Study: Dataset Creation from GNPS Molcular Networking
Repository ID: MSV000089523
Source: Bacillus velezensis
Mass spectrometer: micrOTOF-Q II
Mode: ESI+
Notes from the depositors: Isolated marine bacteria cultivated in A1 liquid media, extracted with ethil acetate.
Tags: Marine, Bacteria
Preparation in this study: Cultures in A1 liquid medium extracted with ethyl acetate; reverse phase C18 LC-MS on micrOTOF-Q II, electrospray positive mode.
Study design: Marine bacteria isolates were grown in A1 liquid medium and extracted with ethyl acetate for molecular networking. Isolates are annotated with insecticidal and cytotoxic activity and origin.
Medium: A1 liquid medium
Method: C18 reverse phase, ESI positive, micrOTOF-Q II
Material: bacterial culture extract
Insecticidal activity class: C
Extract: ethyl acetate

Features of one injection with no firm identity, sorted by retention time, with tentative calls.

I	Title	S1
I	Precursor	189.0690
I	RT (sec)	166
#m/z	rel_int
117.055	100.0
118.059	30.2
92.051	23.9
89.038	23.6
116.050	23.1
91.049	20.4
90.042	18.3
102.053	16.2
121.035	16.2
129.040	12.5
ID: Fragments with one fitting formula: 102.053 C4H8NO2+. No formula scored well. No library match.

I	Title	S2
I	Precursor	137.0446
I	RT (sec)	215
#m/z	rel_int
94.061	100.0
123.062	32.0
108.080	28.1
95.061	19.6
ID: Best ion formula, uncertain: C4H9O5+. Much of the strong signal is not assigned to this ion.

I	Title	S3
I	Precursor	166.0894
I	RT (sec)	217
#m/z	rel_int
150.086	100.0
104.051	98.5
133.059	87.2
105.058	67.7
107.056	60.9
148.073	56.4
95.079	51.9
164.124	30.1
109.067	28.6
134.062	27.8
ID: No formula scored well. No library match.

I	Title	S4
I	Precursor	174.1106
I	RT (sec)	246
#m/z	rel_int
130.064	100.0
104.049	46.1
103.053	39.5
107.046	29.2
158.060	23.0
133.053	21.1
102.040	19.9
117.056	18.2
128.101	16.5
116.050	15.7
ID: Formula candidates: C8H16NO3+, score 0.18. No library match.

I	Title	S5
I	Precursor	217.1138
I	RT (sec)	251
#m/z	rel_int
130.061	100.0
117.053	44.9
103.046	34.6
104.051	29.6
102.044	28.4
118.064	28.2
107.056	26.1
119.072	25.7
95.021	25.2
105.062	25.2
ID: No formula scored well. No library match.

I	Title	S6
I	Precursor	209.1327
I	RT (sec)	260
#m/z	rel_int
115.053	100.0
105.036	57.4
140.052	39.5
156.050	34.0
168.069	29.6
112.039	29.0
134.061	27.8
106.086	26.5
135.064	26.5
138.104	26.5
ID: Fragments with one fitting formula: 106.086 C4H12NO2+. No formula scored well. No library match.

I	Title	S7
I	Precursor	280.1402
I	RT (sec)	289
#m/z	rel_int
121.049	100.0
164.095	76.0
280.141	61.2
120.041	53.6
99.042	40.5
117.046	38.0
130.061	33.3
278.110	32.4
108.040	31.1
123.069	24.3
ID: Best ion formula, uncertain: C12H18N5O3+. Estimated probability 0.61.
Annotated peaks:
  117.046 C7H5N2+
  121.049 C5H5N4+
  130.061 C4H8N3O2+
  280.141 C12H18N5O3+ precursor
Candidates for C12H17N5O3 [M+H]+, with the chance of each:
  0.28 CN(C)c1ncnc2c1ncn2C1CC(O)C(CO)O1
  0.04 CN(C)c1ncnc2c1ncn2C1OC(CO)CC1O (in silico)
  0.03 4-[6-(dimethylamino)purin-9-yl]oxane-2,5-diol, CN(C)c1ncnc2c1ncn2C1CC(O)OCC1O
  0.65 other

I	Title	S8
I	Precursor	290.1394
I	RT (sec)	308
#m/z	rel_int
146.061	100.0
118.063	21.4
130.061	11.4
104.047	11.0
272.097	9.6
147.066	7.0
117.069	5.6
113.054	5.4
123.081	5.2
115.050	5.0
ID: Likely formula C16H19NO4 ([M+H]+, ion C16H20NO4+). Estimated probability 0.82.
Annotated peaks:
  117.069 C9H9+
  118.063 C8H8N+
  123.081 C8H11O+
  146.061 C9H8NO+

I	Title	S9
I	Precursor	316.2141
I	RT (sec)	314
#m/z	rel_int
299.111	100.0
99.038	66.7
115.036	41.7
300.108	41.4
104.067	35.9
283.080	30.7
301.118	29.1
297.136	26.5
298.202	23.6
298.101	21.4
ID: Neutral losses: H2O to 298.202. No formula scored well. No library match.

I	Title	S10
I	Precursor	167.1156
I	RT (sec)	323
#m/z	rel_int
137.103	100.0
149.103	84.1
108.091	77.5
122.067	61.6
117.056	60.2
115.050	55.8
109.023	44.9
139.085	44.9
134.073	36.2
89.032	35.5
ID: Neutral losses: H2O to 149.103. No formula scored well. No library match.

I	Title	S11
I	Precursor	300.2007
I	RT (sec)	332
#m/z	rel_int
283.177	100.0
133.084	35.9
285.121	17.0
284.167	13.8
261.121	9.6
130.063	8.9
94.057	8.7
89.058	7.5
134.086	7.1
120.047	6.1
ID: Fragments with one fitting formula: 89.058 C4H9O2+. No formula scored well. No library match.

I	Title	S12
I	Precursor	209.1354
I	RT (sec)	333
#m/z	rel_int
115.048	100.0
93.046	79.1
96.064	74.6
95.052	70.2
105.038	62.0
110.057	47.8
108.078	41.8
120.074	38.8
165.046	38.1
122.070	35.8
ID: No formula scored well. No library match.

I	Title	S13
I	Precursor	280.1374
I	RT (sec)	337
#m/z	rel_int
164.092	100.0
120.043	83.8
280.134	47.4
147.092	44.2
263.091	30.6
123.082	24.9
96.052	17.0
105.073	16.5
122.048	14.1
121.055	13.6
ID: Likely formula C12H17N5O3 ([M+H]+, ion C12H18N5O3+). This scan alone may not settle the call. Estimated probability 0.83.
Annotated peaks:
  120.043 C7H6NO+
  123.082 C8H11O+
  147.092 C9H11N2+
  164.092 C7H10N5+
Candidates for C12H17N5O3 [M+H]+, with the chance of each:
  0.32 CN(C)c1ncnc2c1ncn2C1CC(O)C(CO)O1
  0.68 other

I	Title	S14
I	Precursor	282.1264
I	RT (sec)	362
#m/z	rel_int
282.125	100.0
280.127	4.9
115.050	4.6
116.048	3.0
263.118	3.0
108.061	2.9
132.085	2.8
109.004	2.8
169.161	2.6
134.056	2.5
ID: No formula scored well. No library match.

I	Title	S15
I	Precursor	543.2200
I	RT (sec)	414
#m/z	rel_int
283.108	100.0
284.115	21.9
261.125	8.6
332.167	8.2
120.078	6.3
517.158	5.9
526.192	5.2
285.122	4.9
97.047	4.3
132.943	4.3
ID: Formula candidates: C30H31N4O6+, score 0.09. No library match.

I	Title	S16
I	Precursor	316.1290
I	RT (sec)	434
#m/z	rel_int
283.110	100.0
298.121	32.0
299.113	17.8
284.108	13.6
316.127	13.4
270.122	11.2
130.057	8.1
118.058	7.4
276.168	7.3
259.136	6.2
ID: Best ion formula, uncertain: C16H18N3O4+. This scan alone may not settle the call.

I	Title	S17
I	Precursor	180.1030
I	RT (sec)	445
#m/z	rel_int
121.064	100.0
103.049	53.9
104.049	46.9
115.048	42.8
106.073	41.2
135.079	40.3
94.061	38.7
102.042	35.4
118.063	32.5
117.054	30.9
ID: Likely formula C10H13NO2 ([M+H]+, ion C10H14NO2+). Much of the strong signal is not assigned to this ion.

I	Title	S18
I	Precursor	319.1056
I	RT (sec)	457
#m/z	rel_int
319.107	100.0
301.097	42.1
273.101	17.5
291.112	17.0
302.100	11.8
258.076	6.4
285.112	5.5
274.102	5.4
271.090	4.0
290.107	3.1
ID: Neutral losses: CH2O2 to 273.101. Formula candidates: C12H20N2O6P+, score 0.52. The first would be C12H19N2O6P as [M+H]+. If C12H20N2O6P+: peaks explained: 301.097 C12H18N2O5P+, 291.112 C11H20N2O5P+, 273.101 C11H18N2O4P+. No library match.

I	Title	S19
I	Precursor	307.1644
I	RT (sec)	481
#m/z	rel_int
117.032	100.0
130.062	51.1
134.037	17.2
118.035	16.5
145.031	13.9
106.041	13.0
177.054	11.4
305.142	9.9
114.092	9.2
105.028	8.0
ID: Likely COc1cc(C=CC(=O)NCCCCNC(C)=O)ccc1O or a close isomer (C16H22N2O4, [M+H]+). Estimated probability 0.75.
Annotated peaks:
  105.028 C2H5N2O3+
  114.092 C6H12NO+
  117.032 C8H5O+
  177.054 C10H9O3+
Candidates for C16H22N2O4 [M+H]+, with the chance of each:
  0.43 COc1cc(C=CC(=O)NCCCCNC(C)=O)ccc1O
  0.07 COc1ccc(C=CC(=O)NCCCCNC(C)=O)cc1O (in silico)
  0.50 other

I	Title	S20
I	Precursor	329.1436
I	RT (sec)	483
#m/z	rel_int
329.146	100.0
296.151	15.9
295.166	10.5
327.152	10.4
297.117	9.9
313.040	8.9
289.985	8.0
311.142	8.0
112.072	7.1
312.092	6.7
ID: Best ion formula, uncertain: C16H22N2NaO4+. Another ion of the same compound would help confirm this.

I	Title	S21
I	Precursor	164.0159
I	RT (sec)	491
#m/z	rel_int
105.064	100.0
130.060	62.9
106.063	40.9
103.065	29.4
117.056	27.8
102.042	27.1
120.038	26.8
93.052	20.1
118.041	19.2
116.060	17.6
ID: No formula scored well. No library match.

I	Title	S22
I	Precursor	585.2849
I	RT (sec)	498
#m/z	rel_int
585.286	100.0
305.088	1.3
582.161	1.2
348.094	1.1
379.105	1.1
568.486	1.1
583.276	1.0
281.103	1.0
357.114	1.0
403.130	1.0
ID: Best ion formula, uncertain: C24H50KO13+. Another ion of the same compound would help confirm this.

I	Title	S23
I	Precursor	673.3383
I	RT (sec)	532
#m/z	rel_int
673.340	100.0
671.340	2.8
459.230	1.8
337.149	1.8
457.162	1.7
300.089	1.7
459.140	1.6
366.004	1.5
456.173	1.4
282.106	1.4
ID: Composition C28H58KO15+; not identified further. Another ion of the same compound would help confirm this.

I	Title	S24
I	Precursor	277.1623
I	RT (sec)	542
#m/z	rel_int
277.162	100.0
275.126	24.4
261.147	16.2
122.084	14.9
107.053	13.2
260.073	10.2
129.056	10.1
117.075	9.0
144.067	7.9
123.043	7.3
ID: No formula scored well. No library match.

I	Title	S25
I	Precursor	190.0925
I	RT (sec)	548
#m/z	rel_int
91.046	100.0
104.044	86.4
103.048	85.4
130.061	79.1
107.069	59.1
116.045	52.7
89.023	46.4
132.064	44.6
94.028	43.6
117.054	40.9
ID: Fragments with one fitting formula: 132.064 C5H10NO3+. No formula scored well. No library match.

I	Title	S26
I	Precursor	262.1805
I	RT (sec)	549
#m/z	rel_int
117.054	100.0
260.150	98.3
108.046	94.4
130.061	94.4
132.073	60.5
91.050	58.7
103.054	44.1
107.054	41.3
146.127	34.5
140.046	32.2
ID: No formula scored well. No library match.

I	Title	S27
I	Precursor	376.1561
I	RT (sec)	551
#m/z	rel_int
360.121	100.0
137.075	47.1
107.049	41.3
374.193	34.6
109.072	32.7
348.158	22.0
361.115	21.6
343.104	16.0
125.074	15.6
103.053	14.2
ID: Neutral losses: CO to 348.158. No formula scored well. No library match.

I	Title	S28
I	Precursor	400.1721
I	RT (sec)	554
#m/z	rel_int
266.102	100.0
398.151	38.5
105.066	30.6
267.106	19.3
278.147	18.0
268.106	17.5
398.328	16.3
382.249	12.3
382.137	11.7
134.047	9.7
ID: Formula candidates: C17H26N3O8+, score 0.45; C18H30N3O3S2+, score 0.20; C21H26N3O3S+, score 0.15. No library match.

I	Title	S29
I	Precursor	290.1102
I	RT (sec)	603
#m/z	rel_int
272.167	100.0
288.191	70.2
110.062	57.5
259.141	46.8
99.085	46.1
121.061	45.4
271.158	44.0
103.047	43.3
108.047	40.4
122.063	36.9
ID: No formula scored well. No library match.

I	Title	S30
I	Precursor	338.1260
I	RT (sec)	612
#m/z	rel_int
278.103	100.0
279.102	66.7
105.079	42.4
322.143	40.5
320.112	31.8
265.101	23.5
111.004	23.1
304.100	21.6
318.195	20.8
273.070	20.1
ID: Neutral losses: H2O to 320.112, C2H4O2 to 278.103. No formula scored well. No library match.

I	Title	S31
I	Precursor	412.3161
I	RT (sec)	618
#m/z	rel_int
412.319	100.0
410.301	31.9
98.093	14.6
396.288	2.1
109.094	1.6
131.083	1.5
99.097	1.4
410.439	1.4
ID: Composition C27H42NO2+; not identified further.

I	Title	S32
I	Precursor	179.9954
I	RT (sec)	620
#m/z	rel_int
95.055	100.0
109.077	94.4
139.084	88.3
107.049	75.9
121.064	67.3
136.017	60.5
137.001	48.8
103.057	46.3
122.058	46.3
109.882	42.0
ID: No formula scored well. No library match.

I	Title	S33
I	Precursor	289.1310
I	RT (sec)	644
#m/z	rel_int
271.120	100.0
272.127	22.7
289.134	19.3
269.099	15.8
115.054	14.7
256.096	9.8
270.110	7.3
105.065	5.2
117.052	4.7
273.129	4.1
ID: Neutral losses: H2O to 271.120. Formula candidates: C14H17N4O3+, score 0.25. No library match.

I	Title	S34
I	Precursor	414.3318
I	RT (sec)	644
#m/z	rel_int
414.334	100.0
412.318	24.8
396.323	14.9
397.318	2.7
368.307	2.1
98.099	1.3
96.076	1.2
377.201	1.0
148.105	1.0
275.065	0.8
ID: Best ion formula, uncertain: C27H44NO2+. This scan alone may not settle the call.
